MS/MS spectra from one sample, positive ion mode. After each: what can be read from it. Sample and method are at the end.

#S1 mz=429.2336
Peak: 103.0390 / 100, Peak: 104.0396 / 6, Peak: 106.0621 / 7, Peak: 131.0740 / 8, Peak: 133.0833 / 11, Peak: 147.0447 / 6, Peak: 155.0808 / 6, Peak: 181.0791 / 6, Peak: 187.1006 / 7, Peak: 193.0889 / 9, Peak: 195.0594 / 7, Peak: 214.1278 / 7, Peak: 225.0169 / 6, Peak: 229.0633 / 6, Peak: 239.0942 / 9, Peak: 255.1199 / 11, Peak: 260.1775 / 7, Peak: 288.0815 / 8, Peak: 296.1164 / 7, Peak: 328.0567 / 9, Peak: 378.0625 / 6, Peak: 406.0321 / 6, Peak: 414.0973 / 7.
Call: Best ion formula, uncertain: C18H37O11+. This scan alone may not settle the call. Estimated probability 0.75. RT = 159 s.
Peaks: 147.0447 C9H7O2+ | 103.0390 C4H7O3+

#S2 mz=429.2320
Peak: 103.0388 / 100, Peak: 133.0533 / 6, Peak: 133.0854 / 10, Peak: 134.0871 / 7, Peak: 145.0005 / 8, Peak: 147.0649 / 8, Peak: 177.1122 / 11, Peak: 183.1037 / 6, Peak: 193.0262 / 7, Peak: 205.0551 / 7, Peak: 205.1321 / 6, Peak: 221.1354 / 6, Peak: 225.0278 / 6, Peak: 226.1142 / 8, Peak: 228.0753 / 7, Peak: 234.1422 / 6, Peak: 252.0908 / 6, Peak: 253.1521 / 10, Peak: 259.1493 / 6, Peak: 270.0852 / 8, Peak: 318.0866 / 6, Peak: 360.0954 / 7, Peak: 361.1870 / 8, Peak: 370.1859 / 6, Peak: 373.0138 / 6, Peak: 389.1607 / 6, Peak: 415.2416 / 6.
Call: Best ion formula, uncertain: C18H37O11+. Estimated probability 0.76. RT = 162 s.
Peaks: 361.1870 C17H29O8+ loss of CH8O3 | 177.1122 C8H17O4+ | 147.0649 C6H11O4+ | 133.0854 C6H13O3+ | 103.0388 C4H7O3+

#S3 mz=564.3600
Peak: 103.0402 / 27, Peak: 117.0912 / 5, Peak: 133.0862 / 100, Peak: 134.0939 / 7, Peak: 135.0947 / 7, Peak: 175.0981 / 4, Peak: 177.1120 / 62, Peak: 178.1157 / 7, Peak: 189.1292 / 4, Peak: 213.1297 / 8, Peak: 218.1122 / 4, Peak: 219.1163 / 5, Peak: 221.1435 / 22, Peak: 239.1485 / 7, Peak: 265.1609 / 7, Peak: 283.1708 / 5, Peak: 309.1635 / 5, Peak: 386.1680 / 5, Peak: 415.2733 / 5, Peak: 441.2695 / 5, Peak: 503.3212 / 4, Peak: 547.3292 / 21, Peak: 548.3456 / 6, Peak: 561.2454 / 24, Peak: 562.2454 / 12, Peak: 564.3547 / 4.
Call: Likely dodecaethylene glycol, OCCOCCOCCOCCOCCOCCOCCOCCOCCOCCOCCOCCO (C24H50O13, [M+NH4]+). Class: Organooxygen compounds. Estimated probability 0.81. RT = 191 s.
Possible structures for C24H50O13 [M+NH4]+ (probability): dodecaethylene glycol, OCCOCCOCCOCCOCCOCCOCCOCCOCCOCCOCCOCCO, p=81% | not listed, p=19%
Peaks: 564.3547 C24H54NO13+ (precursor) | 547.3292 C24H51O13+ loss of NH3 | 283.1708 C19H23O2+ | 239.1485 C10H23O6+ (*OCCOCCOCCOCCOCCO) | 219.1163 C17H15+ | 177.1120 C8H17O4+ (*CCOCCOCCOCCO) | 133.0862 C6H13O3+ (*CCOCCOCCO) | 117.0912 C6H13O2+ | 103.0402 C4H7O3+

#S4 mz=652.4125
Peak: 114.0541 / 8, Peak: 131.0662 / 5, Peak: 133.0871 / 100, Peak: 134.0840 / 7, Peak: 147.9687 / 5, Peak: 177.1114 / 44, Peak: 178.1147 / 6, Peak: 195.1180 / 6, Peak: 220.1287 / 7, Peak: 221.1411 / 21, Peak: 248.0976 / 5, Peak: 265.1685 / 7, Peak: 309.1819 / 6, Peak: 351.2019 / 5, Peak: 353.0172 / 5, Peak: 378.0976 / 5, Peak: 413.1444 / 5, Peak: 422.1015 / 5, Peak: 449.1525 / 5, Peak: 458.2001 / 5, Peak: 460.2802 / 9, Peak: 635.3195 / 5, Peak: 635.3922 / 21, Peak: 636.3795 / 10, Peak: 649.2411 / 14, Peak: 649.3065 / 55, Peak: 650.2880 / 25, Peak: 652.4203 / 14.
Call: Best ion formula, uncertain: C28H62NO15+. Class: Organooxygen compounds. Estimated probability 0.74. RT = 200 s.
Peaks: 636.3795 C27H58NO15+ loss of CH4 | 351.2019 C16H31O8+ | 309.1819 C21H25O2+ | 195.1180 C15H15+ | 177.1114 C8H17O4+ | 133.0871 C6H13O3+

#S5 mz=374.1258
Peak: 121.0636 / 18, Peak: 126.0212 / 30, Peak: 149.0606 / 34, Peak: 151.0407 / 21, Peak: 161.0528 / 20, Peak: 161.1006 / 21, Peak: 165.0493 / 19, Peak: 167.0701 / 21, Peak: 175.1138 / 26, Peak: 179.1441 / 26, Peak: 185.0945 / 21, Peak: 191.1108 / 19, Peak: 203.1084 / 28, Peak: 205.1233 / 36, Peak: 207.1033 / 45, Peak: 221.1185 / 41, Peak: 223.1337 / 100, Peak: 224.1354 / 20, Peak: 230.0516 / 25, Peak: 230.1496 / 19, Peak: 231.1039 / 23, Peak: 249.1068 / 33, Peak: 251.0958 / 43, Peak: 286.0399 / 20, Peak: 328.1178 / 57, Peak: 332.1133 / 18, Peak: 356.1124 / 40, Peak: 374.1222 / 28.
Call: Best ion formula, uncertain: C16H24NO7S+. Estimated probability 0.78. RT = 204 s.
Peaks: 374.1222 C16H24NO7S+ (precursor) | 356.1124 C16H22NO6S+ loss of H2O | 332.1133 C14H22NO6S+ loss of C2H2O | 328.1178 C15H22NO5S+ loss of CH2O2 | 286.0399 C11H12NO6S+ loss of C5H12O | 251.0958 C10H19O5S+ loss of C6H5NO2 | 231.1039 C11H19O3S+ loss of C5H5NO4 | 223.1337 C13H19O3+ loss of C3H5NO4S | 207.1033 C9H19O3S+ loss of C7H5NO4 | 203.1084 C10H19O2S+ loss of C6H5NO5 | 191.1108 C9H19O2S+ loss of C7H5NO5 | 185.0945 C13H13O+ loss of C3H11NO6S | 179.1441 C12H19O+ loss of C4H5NO6S | 175.1138 C9H19OS+ loss of C7H5NO6 | 167.0701 C9H11O3+ | 161.1006 C8H17OS+ | 151.0407 C5H11O3S+ | 149.0606 C9H9O2+ | 126.0212 C2H8NO3S+ | 121.0636 C8H9O+

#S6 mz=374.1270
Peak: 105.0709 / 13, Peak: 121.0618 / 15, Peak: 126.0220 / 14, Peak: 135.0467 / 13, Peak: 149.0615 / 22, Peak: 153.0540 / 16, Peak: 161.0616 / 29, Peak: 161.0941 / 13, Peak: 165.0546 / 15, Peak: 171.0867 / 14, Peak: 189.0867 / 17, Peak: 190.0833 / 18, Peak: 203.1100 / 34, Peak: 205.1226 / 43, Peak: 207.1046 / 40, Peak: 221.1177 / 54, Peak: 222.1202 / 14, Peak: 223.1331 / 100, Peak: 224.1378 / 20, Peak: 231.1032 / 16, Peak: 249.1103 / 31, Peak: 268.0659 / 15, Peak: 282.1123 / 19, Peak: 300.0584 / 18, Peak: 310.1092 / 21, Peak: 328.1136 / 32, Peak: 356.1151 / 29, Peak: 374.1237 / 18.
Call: Best ion formula, uncertain: C16H24NO7S+. This scan alone may not settle the call. Estimated probability 0.74. RT = 206 s.
Peaks: 374.1237 C16H24NO7S+ (precursor) | 356.1151 C16H22NO6S+ loss of H2O | 310.1092 C15H20NO4S+ loss of CH2O2 + H2O | 268.0659 C12H14NO4S+ loss of C4H10O3 | 249.1103 C14H17O4+ loss of C2H7NO3S | 223.1331 C13H19O3+ loss of C3H5NO4S | 221.1177 C13H17O3+ loss of C3H7NO4S | 207.1046 C9H19O3S+ loss of C7H5NO4 | 205.1226 C13H17O2+ loss of C3H7NO5S | 203.1100 C10H19O2S+ loss of C6H5NO5 | 165.0546 C9H9O3+ | 161.0616 C7H13O2S+ | 153.0540 C8H9O3+ | 149.0615 C6H13O2S+ | 135.0467 C5H11O2S+ | 126.0220 C2H8NO3S+ | 105.0709 C8H9+

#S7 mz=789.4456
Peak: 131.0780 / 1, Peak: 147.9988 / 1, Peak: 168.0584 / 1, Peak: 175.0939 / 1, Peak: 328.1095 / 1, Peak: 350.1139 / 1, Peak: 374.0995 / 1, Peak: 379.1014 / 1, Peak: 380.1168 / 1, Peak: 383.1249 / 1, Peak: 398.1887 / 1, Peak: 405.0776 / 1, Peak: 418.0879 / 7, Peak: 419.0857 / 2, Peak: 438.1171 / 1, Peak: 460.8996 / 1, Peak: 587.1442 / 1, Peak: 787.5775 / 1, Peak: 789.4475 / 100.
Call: Best ion formula, uncertain: C34H70NaO18+. This ion alone may not settle the call. RT = 211 s

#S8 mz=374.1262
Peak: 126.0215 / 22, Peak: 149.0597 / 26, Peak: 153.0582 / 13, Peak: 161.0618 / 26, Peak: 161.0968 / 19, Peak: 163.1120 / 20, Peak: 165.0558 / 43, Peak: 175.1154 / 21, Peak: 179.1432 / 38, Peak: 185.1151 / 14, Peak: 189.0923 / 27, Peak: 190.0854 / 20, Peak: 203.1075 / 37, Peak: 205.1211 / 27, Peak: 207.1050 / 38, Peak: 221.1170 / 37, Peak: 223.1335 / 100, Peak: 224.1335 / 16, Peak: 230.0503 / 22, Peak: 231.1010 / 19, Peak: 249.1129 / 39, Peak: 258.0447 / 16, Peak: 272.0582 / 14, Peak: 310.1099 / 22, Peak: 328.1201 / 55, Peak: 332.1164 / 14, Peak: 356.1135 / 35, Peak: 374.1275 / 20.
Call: Best ion formula, uncertain: C16H24NO7S+. Estimated probability 0.76. RT = 213 s.
Peaks: 374.1275 C16H24NO7S+ (precursor) | 356.1135 C16H22NO6S+ loss of H2O | 332.1164 C14H22NO6S+ loss of C2H2O | 328.1201 C15H22NO5S+ loss of CH2O2 | 310.1099 C15H20NO4S+ loss of CH2O2 + H2O | 272.0582 C11H14NO5S+ loss of C5H10O2 | 258.0447 C10H12NO5S+ loss of C6H12O2 | 231.1010 C14H15O3+ loss of C2H9NO4S | 223.1335 C13H19O3+ loss of C3H5NO4S | 221.1170 C13H17O3+ loss of C3H7NO4S | 207.1050 C9H19O3S+ loss of C7H5NO4 | 205.1211 C13H17O2+ loss of C3H7NO5S | 203.1075 C13H15O2+ loss of C3H9NO5S | 190.0854 C11H12NO2+ loss of C5H12O5S | 185.1151 C10H17O3+ loss of C6H7NO4S | 179.1432 C12H19O+ loss of C4H5NO6S | 175.1154 C9H19OS+ loss of C7H5NO6 | 165.0558 C9H9O3+ | 163.1120 C11H15O+ | 161.0968 C11H13O+ | 161.0618 C7H13O2S+ | 153.0582 C5H13O3S+ | 149.0597 C9H9O2+ | 126.0215 C2H8NO3S+

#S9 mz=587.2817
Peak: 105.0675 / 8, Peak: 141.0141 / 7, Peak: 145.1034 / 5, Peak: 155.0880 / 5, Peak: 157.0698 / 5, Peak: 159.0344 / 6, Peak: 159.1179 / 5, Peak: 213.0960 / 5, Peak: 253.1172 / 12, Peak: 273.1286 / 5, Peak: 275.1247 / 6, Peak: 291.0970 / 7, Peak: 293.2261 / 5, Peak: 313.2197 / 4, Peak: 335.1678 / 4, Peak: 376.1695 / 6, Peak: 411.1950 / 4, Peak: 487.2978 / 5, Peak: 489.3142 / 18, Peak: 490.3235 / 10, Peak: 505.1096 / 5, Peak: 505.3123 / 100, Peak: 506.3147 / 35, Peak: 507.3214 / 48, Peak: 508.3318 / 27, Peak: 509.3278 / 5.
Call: Best ion formula, uncertain: C27H48NaO10S+. This ion alone may not settle the call. Estimated probability 0.71. RT = 235 s.
Peaks: 505.3123 C27H46NaO7+ loss of H2O3S | 489.3142 C27H46NaO6+ loss of H2O4S | 411.1950 C19H32NaO8+ loss of C8H16O2S | 159.1179 C12H15+ | 155.0880 C9H15S+ | 145.1034 C8H17S+ | 141.0141 C4H6NaO4+

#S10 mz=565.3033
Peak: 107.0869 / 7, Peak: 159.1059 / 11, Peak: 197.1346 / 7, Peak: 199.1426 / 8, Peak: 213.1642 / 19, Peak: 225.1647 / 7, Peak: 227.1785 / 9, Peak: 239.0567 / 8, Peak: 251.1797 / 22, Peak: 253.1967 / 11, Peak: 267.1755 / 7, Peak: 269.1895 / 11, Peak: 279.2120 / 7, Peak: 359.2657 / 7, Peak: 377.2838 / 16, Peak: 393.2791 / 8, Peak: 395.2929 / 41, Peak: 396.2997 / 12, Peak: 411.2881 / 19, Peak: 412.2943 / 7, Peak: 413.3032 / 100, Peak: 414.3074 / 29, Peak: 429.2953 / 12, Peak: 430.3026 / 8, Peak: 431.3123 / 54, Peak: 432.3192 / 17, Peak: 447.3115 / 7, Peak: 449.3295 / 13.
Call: Best ion formula, uncertain: C27H49O10S+. This ion alone may not settle the call. Much of the strong signal is not assigned to this ion. RT = 236 s

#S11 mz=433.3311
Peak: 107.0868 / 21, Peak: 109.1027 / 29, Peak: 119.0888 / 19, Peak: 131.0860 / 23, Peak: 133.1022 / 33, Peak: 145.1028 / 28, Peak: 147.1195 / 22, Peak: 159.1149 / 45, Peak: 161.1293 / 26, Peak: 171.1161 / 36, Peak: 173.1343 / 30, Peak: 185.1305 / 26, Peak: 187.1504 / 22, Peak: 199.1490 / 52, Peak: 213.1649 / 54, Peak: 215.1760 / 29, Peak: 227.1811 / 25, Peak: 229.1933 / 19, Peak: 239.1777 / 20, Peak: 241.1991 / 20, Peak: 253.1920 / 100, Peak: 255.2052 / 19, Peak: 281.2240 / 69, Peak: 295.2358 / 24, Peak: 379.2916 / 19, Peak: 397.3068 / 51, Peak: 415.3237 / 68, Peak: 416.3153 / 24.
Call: Composition C27H45O4+; not identified further. This scan alone may not settle the call. Much of the strong signal is not assigned to this ion. RT = 245 s

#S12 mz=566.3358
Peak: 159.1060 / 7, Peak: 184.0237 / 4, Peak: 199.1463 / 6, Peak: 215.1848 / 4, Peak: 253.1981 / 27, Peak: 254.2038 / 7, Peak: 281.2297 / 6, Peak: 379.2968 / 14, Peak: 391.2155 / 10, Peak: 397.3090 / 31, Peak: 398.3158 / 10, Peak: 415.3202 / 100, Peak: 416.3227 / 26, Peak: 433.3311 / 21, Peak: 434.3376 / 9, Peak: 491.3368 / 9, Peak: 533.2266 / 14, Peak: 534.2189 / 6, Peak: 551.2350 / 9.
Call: [M+NH4]+ of C27H48O9S; a weak lead is 5beta-scymnol sulfate, CC(CCC(O)C(CO)COS(=O)(=O)O)C1CCC2C3C(O)CC4CC(O)CCC4(C)C3CC(O)C12C or something close to it. Class: Steroids and steroid derivatives. Estimated probability 0.51. RT = 258 s.
Possible structures for C27H48O9S [M+NH4]+ (probability): 5beta-scymnol sulfate, CC(CCC(O)C(CO)COS(=O)(=O)O)C1CCC2C3C(O)CC4CC(O)CCC4(C)C3CC(O)C12C, p=18% | not listed, p=82%
Peaks: 491.3368 C26H51O6S+ loss of CHNO3 | 433.3311 C24H49O4S+ loss of C3H3NO5 | 415.3202 C24H47O3S+ loss of C3H5NO6 | 397.3090 C24H45O2S+ loss of C3H7NO7 | 391.2155 C19H35O6S+ loss of C8H17NO3 | 281.2297 C18H33S+ | 253.1981 C16H29S+ | 199.1463 C15H19+ | 184.0237 C7H6NO5+

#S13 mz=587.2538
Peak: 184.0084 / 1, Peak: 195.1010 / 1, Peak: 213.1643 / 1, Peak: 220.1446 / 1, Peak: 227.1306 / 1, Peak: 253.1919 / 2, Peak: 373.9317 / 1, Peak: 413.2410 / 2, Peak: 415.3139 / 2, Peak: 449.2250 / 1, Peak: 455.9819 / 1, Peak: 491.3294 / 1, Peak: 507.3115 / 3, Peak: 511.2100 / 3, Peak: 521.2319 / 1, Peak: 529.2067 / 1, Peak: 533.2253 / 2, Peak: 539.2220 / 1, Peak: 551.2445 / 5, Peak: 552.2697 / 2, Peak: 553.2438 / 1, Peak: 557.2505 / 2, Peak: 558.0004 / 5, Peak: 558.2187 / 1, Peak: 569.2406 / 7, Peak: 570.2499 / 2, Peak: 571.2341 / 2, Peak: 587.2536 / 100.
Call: Precursor loses H2O to 569.2406, 3 H2O to 533.2253. RT = 258 s

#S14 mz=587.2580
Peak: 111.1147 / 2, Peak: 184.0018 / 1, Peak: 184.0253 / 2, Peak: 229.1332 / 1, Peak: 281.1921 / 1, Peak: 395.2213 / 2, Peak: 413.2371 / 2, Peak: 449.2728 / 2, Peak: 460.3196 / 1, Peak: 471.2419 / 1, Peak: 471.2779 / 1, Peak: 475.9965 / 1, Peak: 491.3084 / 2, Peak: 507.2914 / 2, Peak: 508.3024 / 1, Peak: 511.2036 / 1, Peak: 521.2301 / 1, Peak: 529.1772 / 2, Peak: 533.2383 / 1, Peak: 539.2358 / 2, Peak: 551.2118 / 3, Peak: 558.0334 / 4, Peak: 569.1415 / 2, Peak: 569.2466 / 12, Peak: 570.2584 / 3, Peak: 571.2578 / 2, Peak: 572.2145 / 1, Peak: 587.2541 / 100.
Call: Precursor loses H2O to 569.2466, HPO3 to 507.2914. RT = 260 s

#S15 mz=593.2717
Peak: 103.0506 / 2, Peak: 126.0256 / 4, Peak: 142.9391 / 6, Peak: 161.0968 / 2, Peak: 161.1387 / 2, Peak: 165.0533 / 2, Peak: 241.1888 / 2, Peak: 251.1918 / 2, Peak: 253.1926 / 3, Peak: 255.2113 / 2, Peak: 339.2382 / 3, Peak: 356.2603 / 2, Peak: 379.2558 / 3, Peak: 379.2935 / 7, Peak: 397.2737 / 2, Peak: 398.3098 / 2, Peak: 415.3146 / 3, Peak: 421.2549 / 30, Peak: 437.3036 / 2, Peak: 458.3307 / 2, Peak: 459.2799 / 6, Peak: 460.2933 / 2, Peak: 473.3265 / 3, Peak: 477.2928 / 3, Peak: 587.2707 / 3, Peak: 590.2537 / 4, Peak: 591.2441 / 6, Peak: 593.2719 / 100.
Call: Fragments with one fitting formula: 161.1387 C6H17N4O+. RT = 268 s

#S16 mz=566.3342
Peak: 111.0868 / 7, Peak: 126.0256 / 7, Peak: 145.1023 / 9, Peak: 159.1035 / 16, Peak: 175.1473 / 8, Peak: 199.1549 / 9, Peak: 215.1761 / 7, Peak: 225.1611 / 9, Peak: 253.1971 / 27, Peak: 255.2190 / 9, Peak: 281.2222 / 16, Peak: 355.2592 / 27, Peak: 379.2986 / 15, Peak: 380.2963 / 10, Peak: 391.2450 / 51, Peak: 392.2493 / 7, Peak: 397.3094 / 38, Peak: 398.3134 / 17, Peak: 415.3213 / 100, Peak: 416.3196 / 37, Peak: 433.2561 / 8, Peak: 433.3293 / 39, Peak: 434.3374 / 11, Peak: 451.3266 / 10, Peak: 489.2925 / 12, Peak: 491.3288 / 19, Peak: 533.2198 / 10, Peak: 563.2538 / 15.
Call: Best ion formula, uncertain: C27H52NO9S+. This ion alone may not settle the call. Estimated probability 0.68. RT = 273 s.
Peaks: 451.3266 C23H47O8+ loss of C4H5NOS | 433.2561 C25H37O6+ loss of C2H15NO3S | 416.3196 C23H46NO3S+ loss of C4H6O6 | 415.3213 C24H47O3S+ loss of C3H5NO6 | 397.3094 C24H45O2S+ loss of C3H7NO7 | 379.2986 C24H43OS+ loss of C3H9NO8 | 355.2592 C24H35O2+ | 175.1473 C13H19+ | 145.1023 C11H13+

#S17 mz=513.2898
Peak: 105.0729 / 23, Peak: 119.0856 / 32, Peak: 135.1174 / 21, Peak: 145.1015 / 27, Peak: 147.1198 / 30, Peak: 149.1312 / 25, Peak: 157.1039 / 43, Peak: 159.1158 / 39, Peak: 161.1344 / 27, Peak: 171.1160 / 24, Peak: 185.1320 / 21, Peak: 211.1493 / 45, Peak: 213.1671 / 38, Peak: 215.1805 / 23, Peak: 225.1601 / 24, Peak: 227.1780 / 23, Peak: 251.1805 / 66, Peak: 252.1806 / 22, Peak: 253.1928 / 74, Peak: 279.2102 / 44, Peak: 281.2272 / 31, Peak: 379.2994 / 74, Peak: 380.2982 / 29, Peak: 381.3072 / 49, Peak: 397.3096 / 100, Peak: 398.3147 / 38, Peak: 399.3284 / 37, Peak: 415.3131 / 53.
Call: Best ion formula, uncertain: C27H45O7S+. This ion alone may not settle the call. Estimated probability 0.58. RT = 281 s.
Peaks: 397.3096 C24H45O2S+ loss of C3O5 | 379.2994 C24H43OS+ loss of C3H2O6 | 279.2102 C21H27+ | 253.1928 C19H25+ | 227.1780 C17H23+ | 213.1671 C13H25S+ | 185.1320 C14H17+ | 171.1160 C13H15+ | 161.1344 C9H21S+ | 159.1158 C12H15+ | 157.1039 C9H17S+ | 149.1312 C11H17+ | 147.1198 C8H19S+ | 145.1015 C11H13+ | 135.1174 C10H15+ | 119.0856 C9H11+ | 105.0729 C5H13S+

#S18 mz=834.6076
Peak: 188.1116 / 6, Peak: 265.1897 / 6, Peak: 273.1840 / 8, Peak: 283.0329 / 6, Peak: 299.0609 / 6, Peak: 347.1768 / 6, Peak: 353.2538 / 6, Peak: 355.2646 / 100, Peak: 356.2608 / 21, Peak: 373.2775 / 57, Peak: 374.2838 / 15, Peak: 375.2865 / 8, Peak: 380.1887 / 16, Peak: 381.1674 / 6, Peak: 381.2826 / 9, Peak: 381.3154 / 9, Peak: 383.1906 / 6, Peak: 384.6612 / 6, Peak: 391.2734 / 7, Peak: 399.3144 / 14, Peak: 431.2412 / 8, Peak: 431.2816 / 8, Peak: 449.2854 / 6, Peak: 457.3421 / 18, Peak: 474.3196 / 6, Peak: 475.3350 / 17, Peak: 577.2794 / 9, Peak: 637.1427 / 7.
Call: Best ion formula, uncertain: C48H84NO10+. Estimated probability 0.78. RT = 299 s.
Peaks: 474.3196 C28H44NO5+ | 457.3421 C33H45O+ | 431.2412 C25H35O6+ | 383.1906 C16H31O10+ | 381.3154 C27H41O+ | 381.2826 C19H41O7+ | 381.1674 C23H25O5+ | 375.2865 C24H39O3+ | 356.2608 C23H34NO2+ | 355.2646 C24H35O2+ | 353.2538 C17H37O7+ | 347.1768 C27H23+ | 273.1840 C18H25O2+

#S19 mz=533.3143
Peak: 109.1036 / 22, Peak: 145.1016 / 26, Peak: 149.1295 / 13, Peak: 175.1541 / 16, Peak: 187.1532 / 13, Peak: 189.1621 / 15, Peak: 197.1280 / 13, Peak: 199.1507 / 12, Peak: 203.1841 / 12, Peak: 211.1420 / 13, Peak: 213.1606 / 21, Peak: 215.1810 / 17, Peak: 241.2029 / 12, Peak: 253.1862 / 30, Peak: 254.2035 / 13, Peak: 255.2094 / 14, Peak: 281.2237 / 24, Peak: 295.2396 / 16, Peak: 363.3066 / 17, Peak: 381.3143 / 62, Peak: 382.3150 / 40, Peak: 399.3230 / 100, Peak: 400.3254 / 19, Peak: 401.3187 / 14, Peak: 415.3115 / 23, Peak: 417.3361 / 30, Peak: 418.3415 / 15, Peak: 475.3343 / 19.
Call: C27H49O8S+; most likely C27H48O8S as [M+H]+. No structure assigned. Much of the strong signal is not assigned to this ion. RT = 306 s

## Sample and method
Source given for the study: animalia
Acquired on: maXis
Preparation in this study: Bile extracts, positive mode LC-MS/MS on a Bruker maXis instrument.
Material: bile
Method: positive mode LC-MS/MS, maXis
Dataset: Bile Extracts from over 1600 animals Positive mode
Tags: Bile Acids, Animals, Bile Salts
